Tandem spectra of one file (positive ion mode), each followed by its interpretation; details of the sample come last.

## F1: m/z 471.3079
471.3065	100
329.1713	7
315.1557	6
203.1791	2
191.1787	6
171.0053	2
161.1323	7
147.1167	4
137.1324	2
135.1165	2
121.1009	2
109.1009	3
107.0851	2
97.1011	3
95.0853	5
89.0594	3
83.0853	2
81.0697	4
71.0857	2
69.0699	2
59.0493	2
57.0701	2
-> Fragments with one fitting formula: 161.1323 C12H17+, 147.1167 C11H15+, 137.1324 C10H17+, 135.1165 C10H15+, 121.1009 C9H13+, 109.1009 C8H13+, 107.0851 C8H11+, 97.1011 C7H13+, 95.0853 C7H11+, 89.0594 C4H9O2+, 83.0853 C6H11+, 81.0697 C6H9+, 71.0857 C5H11+, 69.0699 C5H9+, 59.0493 C3H7O+, 57.0701 C4H9+. Formula candidates: C22H48O8P+ (score 0.10, explains 100%). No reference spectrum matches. RT = 523 s

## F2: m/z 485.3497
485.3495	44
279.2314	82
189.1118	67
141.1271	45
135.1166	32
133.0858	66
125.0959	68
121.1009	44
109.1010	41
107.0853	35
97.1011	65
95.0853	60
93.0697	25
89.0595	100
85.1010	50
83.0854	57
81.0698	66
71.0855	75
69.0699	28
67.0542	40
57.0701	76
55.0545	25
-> Fragments with one fitting formula: 141.1271 C9H17O+, 135.1166 C10H15+, 133.0858 C6H13O3+, 125.0959 C8H13O+, 121.1009 C9H13+, 109.1010 C8H13+, 107.0853 C8H11+, 97.1011 C7H13+, 95.0853 C7H11+, 93.0697 C7H9+, 89.0595 C4H9O2+, 85.1010 C6H13+, 83.0854 C6H11+, 81.0698 C6H9+, 71.0855 C5H11+, 69.0699 C5H9+, 67.0542 C5H7+, 57.0701 C4H9+, 55.0545 C4H7+. No confident formula. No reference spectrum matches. RT = 377 s

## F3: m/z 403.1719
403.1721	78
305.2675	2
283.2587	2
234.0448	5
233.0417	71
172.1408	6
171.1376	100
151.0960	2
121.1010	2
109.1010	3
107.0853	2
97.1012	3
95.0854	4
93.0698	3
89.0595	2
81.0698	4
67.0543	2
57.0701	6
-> Likely formula C20H28O7 ([M+Na]+, ion C20H28NaO7+). This ion alone may not settle the call. RT = 376 s.
Annotated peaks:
- 403.1721 = precursor
- 233.0417 = C10H10NaO5+ loss of C10H18O2
- 171.1376 = C10H19O2+
- 57.0701 = C4H9+

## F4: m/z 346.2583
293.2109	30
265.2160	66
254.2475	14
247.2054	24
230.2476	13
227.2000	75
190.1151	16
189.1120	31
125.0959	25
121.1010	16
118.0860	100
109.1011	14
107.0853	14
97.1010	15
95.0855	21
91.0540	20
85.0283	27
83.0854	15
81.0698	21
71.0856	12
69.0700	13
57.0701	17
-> Best ion formula, uncertain: C18H36NO5+. RT = 332 s.
Annotated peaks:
- 293.2109 = C18H29O3+ loss of 2 H2O + NH3
- 265.2160 = C17H29O2+ loss of CH7NO3
- 254.2475 = C16H32NO+ loss of C2H4O4
- 247.2054 = C17H27O+ loss of CH9NO4
- 230.2476 = C14H32NO+ loss of C4H4O4
- 227.2000 = C14H27O2+ loss of C4H9NO3
- 189.1120 = C9H17O4+ loss of C9H19NO
- 125.0959 = C8H13O+
- 121.1010 = C9H13+
- 109.1011 = C8H13+
- 107.0853 = C8H11+
- 97.1010 = C7H13+
- 95.0855 = C7H11+
- 91.0540 = C7H7+
- 85.0283 = C4H5O2+
- 83.0854 = C6H11+
- 81.0698 = C6H9+
- 71.0856 = C5H11+
- 69.0700 = C5H9+
- 57.0701 = C4H9+

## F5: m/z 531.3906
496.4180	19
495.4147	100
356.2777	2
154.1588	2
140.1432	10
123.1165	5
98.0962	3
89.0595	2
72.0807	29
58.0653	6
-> Neutral losses: HCl to 495.4147. Fragments with one fitting formula: 140.1432 C9H18N+, 72.0807 C4H10N+, 58.0653 C3H8N+. No confident formula. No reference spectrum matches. RT = 236 s

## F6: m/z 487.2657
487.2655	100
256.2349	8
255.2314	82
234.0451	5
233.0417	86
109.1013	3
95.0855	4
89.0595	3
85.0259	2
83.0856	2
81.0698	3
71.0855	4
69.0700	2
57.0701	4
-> Formula candidates: C26H40NaO7+ (score 0.29, explains 89%). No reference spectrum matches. RT = 498 s

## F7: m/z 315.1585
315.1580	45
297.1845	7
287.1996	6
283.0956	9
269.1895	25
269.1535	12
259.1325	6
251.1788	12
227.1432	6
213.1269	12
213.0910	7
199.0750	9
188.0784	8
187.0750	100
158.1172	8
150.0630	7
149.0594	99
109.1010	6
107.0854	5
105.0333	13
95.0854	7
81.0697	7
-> Likely formula C19H22O4 ([M+H]+, ion C19H23O4+). RT = 296 s.
Possible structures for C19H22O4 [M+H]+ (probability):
- 0.32 CC(=O)c1ccc2c(c1)C(=O)CC1C(C)(C(=O)O)CCCC21C
- 0.68 none of these
Annotated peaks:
- 315.1580 = precursor
- 269.1535 = C18H21O2+ loss of CH2O2
- 259.1325 = C16H19O3+ loss of C3H4O
- 227.1432 = C16H19O+ loss of C3H4O3
- 213.1269 = C15H17O+ loss of C4H6O3
- 213.0910 = C14H13O2+ loss of C5H10O2
- 199.0750 = C13H11O2+ loss of C6H12O2
- 187.0750 = C12H11O2+ loss of C7H12O2
- 149.0594 = C9H9O2+ loss of C10H14O2
- 109.1010 = C8H13+
- 107.0854 = C8H11+
- 105.0333 = C7H5O+
- 95.0854 = C7H11+
- 81.0697 = C6H9+

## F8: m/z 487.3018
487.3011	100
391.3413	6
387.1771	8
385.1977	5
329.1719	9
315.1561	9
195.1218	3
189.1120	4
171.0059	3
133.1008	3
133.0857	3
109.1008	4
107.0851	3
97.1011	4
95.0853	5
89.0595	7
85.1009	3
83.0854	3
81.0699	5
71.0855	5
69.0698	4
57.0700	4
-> Best ion formula, uncertain: C27H44NaO6+. RT = 477 s.
Annotated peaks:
- 487.3011 = precursor
- 387.1771 = C20H28NaO6+ loss of C7H16
- 385.1977 = C21H30NaO5+ loss of C6H14O
- 329.1719 = C18H26NaO4+ loss of C9H18O2
- 315.1561 = C17H24NaO4+ loss of C10H20O2
- 195.1218 = C8H19O5+
- 189.1120 = C9H17O4+
- 133.1008 = C10H13+
- 109.1008 = C8H13+
- 107.0851 = C8H11+
- 97.1011 = C7H13+
- 95.0853 = C7H11+
- 85.1009 = C6H13+
- 83.0854 = C6H11+
- 81.0699 = C6H9+
- 71.0855 = C5H11+
- 69.0698 = C5H9+
- 57.0700 = C4H9+

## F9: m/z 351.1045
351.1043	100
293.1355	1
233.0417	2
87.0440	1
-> Best ion formula, uncertain: C15H20NaO8+. RT = 151 s.
Annotated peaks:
- 351.1043 = precursor
- 233.0417 = C10H10NaO5+ loss of C5H10O3
- 87.0440 = C4H7O2+

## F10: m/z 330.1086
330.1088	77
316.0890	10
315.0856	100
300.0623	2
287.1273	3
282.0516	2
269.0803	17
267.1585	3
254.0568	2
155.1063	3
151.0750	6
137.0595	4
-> Likely metal adduct ion. RT = 208 s

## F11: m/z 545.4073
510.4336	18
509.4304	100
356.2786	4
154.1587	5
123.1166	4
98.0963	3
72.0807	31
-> Neutral losses: HCl to 509.4304. Fragments with one fitting formula: 154.1587 C10H20N+, 72.0807 C4H10N+. No confident formula. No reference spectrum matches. RT = 235 s

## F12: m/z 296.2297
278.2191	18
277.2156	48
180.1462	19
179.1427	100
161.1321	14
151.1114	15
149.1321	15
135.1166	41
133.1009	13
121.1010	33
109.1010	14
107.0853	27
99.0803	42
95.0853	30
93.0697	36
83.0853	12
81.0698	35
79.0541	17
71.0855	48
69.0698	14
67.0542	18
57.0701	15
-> The ion is C18H31O3+. What was isolated is the M+1 isotope of that ion. RT = 401 s

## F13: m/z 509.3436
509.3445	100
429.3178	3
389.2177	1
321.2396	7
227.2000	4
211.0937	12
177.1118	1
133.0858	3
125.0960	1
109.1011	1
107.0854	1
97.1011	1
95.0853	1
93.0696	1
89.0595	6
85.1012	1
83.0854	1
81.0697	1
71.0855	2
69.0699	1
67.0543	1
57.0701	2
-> Fragments with one fitting formula: 133.0858 C6H13O3+, 125.0960 C8H13O+, 109.1011 C8H13+, 107.0854 C8H11+, 97.1011 C7H13+, 95.0853 C7H11+, 93.0696 C7H9+, 89.0595 C4H9O2+, 85.1012 C6H13+, 83.0854 C6H11+, 81.0697 C6H9+, 71.0855 C5H11+, 69.0699 C5H9+, 67.0543 C5H7+, 57.0701 C4H9+. Formula candidates: C27H50NaO7+ (score 0.23, explains 97%). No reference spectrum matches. RT = 422 s

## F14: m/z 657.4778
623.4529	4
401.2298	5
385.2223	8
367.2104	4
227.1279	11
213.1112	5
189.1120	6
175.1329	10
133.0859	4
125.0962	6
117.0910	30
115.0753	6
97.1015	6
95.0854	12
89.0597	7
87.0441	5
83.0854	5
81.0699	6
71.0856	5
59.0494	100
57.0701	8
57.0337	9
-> [M+H]+ of C33H68O12, probably PPG (11), CC(O)COC(C)COC(C)COC(C)COC(C)COC(C)COC(C)COC(C)COC(C)COC(C)COC(C)CO. RT = 560 s.
Possible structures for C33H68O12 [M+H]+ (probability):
- 0.75 PPG (11), CC(O)COC(C)COC(C)COC(C)COC(C)COC(C)COC(C)COC(C)COC(C)COC(C)COC(C)CO
- 0.25 none of these
Annotated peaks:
- 227.1279 = C12H19O4+
- 213.1112 = C11H17O4+
- 189.1120 = C9H17O4+
- 175.1329 = C9H19O3+
- 133.0859 = C6H13O3+
- 125.0962 = C8H13O+
- 117.0910 = C6H13O2+
- 115.0753 = C6H11O2+
- 97.1015 = C7H13+
- 95.0854 = C7H11+
- 89.0597 = C4H9O2+ from *COC(C)CO
- 87.0441 = C4H7O2+
- 83.0854 = C6H11+
- 81.0699 = C6H9+
- 71.0856 = C5H11+
- 59.0494 = C3H7O+
- 57.0701 = C4H9+
- 57.0337 = C3H5O+

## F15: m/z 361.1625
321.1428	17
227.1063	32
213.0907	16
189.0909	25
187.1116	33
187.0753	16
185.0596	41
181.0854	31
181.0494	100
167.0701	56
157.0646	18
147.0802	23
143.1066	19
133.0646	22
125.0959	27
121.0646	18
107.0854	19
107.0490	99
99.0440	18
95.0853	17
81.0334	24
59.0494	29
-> Fragments with one fitting formula: 167.0701 C9H11O3+, 143.1066 C8H15O2+, 125.0959 C8H13O+, 121.0646 C8H9O+, 107.0854 C8H11+, 107.0490 C7H7O+, 99.0440 C5H7O2+, 95.0853 C7H11+, 81.0334 C5H5O+, 59.0494 C3H7O+. No confident formula. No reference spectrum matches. RT = 242 s

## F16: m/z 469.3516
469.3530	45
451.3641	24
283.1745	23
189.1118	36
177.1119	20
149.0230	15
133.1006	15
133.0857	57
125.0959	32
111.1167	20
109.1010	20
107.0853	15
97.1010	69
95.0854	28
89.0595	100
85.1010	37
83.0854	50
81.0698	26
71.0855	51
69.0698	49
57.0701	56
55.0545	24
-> Best ion formula, uncertain: C27H49O6+. This spectrum alone may not be enough to confirm it. RT = 418 s.
Annotated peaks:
- 469.3530 = precursor
- 189.1118 = C9H17O4+
- 149.0230 = C8H5O3+
- 133.1006 = C10H13+
- 125.0959 = C8H13O+
- 111.1167 = C8H15+
- 109.1010 = C8H13+
- 107.0853 = C8H11+
- 97.1010 = C7H13+
- 95.0854 = C7H11+
- 85.1010 = C6H13+
- 83.0854 = C6H11+
- 81.0698 = C6H9+
- 71.0855 = C5H11+
- 69.0698 = C5H9+
- 57.0701 = C4H9+
- 55.0545 = C4H7+

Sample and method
Source given for the study: built environment
Mass spectrometer: Q Exactive
Study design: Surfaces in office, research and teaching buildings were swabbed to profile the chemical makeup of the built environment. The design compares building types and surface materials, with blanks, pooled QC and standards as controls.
This injection: method: C18 positive ESI Q Exactive Plus; surface location: couch_Rarmrest; setting: teaching building; extract: 50% ethanol; material: wood surface swab
Title: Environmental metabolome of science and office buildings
Keywords: built environment
